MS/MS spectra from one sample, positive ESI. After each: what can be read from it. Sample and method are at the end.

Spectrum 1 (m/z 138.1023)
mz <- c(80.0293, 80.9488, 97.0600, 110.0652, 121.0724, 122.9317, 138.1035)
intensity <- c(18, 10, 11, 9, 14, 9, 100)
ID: Tentative composition C7H12N3+. This scan alone may not settle the call. RT 540 s.

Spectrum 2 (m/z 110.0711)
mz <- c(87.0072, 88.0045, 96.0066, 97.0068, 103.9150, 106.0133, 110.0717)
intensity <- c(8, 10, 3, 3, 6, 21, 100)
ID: Ion formula C5H8N3+; adduct and structure open. This scan alone may not settle the call. RT 507 s.

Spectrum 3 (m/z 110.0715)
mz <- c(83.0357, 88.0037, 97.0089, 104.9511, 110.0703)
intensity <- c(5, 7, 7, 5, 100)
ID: Likely formula C5H7N3 ([M+H]+, ion C5H8N3+). RT 538 s.

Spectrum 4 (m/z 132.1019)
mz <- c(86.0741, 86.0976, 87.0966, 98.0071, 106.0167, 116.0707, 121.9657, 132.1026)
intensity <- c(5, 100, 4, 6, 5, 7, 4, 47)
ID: Ion formula C6H14NO2+; adduct and structure open. This scan alone may not settle the call. RT 512 s.

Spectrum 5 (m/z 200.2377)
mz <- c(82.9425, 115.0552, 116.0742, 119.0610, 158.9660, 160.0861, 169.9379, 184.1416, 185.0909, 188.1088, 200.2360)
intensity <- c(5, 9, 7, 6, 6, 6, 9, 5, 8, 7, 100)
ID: Tentative composition C13H30N+. RT 535 s.

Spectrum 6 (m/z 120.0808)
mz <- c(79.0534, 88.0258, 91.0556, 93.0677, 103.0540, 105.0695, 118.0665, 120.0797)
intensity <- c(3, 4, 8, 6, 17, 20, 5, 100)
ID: Ion formula C8H10N+; adduct and structure open. May be an in-source fragment. RT 515 s.

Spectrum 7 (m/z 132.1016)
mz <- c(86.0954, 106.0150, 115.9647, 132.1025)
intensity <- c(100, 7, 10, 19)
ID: Tentatively Leucine, CC(C)CC(N)C(=O)O or a related isomer (C6H13NO2, [M+H]+). Class: Carboxylic acids and derivatives. Confidence 0.52. RT 544 s.
Structure candidates for C6H13NO2 [M+H]+, most likely first: Leucine, CC(C)CC(N)C(=O)O (0.52); Isoleucine, CCC(C)C(N)C(=O)O (0.07); none of these (0.41)
Peak formulas, by exact mass: 86.0954: C5H12N+ loss of CH2O2; 132.1025: C6H14NO2+ (precursor)

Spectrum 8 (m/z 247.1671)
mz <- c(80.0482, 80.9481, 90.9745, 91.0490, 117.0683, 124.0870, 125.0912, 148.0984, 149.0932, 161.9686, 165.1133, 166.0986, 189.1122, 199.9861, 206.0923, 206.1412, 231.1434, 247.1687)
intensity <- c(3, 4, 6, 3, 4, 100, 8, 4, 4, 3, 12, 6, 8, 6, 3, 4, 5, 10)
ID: Tentative composition C12H19N6+. This scan alone may not settle the call. Confidence 0.90. RT 524 s.
Peak formulas, by exact mass: 124.0870: C6H10N3+; 165.1133: C8H13N4+ loss of C4H6N2; 189.1122: C10H13N4+ loss of C2H6N2; 206.1412: C10H16N5+ loss of C2H3N; 247.1687: C12H19N6+ (precursor)

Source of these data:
Species: Escherichia coli
Instrument: maXis 4G
Preparation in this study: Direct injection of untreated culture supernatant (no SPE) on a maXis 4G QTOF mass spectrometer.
Material: culture supernatant
Extract: untreated, no SPE
Setting: American Gut bloom isolates
Method: direct injection, maXis 4G
Dataset: AMG Bloom Attack untreated supernatant
Keywords: bloom, bacteria, cultures
